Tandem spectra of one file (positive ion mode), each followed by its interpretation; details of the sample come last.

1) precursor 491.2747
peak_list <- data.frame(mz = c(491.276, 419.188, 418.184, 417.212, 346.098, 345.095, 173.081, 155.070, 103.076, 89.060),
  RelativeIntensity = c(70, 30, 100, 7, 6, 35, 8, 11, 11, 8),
  assignment = c("C25H36N6NaO3+ (precursor)", NA, "C21H25N5NaO3+ (C4H11N lost)", NA, NA, NA, "C7H10N4Na+", NA, "C5H11O2+", NA))
Best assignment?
Ion C25H36N6NaO3+, likely [M+Na]+ of C25H36N6O3; structure open. This ion alone may not settle the call. Retention 279 s.

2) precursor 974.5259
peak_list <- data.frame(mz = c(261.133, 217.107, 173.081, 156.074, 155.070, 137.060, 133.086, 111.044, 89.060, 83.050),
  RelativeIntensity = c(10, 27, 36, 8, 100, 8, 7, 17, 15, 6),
  assignment = c("C12H21O6+", "C10H17O5+", "C8H13O4+", NA, NA, "C8H9O2+", NA, "C6H7O2+", "C4H9O2+", "C5H7O+"))
Best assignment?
Ion formula probably C44H80NO22+. Retention 297 s.

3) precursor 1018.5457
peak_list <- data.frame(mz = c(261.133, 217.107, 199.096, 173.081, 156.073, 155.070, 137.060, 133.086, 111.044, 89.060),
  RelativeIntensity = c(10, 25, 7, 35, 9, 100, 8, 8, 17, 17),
  assignment = c("C12H21O6+", "C10H17O5+", "C10H15O4+", "C8H13O4+", NA, NA, "C8H9O2+", NA, "C6H7O2+", "C4H9O2+"))
Identity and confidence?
Ion formula probably C46H84NO23+. Retention 298 s.

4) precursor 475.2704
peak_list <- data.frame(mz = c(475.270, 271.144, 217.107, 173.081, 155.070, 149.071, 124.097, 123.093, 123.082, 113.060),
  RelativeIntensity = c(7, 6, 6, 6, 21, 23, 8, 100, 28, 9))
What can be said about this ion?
Fragments with one fitting formula: 123.093 C7H11N2+, 123.082 C8H11O+. Retention 309 s.

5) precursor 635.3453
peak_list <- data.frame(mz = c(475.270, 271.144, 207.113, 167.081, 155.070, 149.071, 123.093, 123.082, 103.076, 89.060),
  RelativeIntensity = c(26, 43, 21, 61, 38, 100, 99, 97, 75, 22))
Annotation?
Fragments with one fitting formula: 123.093 C7H11N2+, 123.082 C8H11O+, 89.060 C4H9O2+. Possible markers: 89.060 (polyethylene glycol unit). Retention 383 s.

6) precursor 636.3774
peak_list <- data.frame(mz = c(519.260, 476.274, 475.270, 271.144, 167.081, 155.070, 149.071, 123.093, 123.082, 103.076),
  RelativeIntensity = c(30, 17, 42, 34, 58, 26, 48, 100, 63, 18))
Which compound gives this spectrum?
Fragments with one fitting formula: 123.093 C7H11N2+, 123.082 C8H11O+. Retention 393 s.

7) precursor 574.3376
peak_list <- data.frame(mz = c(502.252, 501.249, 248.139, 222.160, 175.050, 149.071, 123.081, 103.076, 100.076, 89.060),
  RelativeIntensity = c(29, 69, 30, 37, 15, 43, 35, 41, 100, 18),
  assignment = c(NA, "C28H37O8+ (C4H11N lost)", NA, NA, NA, NA, "C8H11O+", "C5H11O2+", "C5H10NO+", NA))
Which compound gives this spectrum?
Ion C32H48NO8+, likely [2M+NH4]+ of C16H22O4; structure open. This ion alone may not settle the call. Retention 394 s.

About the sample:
Organism or sample type: Homo sapiens
MS platform: Q Exactive
Preparation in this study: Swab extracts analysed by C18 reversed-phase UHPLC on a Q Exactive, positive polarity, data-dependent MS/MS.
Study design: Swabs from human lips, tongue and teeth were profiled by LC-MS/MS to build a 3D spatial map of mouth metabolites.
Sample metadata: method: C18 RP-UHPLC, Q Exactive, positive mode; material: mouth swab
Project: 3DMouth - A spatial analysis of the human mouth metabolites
Tags: Human, Swab, Mouth, Teeth
MassIVE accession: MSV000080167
